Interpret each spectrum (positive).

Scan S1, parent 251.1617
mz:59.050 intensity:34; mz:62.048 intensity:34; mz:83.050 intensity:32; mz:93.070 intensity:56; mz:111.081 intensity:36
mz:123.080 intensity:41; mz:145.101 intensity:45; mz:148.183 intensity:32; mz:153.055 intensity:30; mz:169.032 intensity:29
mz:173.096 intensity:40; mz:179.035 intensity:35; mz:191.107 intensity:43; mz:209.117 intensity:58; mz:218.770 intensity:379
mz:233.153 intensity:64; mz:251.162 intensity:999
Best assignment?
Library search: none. No confident formula. Small ions: 111.081 C7H11O+, 83.050 C5H7O+. Eluted at 362 s.

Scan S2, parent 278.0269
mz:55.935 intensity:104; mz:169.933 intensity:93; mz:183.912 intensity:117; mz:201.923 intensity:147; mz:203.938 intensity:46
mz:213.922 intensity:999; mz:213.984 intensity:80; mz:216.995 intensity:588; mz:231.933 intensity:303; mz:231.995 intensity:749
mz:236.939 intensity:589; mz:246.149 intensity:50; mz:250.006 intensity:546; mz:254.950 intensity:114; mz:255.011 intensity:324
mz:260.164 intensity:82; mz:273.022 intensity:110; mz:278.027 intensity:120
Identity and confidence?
Likely inorganic or metal-containing ion. Eluted at 357 s.

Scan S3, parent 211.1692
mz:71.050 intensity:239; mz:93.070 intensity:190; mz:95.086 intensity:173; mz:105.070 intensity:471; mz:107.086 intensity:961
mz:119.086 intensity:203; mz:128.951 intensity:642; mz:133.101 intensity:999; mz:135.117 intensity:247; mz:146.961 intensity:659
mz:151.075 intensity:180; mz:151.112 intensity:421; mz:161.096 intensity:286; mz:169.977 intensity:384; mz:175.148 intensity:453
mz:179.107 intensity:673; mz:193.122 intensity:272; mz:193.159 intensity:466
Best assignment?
Ion C13H23O2+, likely [M+H]+ of C13H22O2; structure open. Eluted at 356 s.
Peak assignments: 71.050: C4H7O+; 93.070: C7H9+; 95.086: C7H11+; 105.070: C8H9+; 107.086: C8H11+; 133.101: C10H13+ loss of C3H10O2; 135.117: C10H15+ loss of C3H8O2; 151.112: C10H15O+ loss of C3H8O; 175.148: C13H19+ loss of 2 H2O; 193.159: C13H21O+ loss of H2O

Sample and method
Source given for the study: environmental samples
Extract: PPL solid-phase extraction
Method: laboratory 8
Material: algae extract
Project: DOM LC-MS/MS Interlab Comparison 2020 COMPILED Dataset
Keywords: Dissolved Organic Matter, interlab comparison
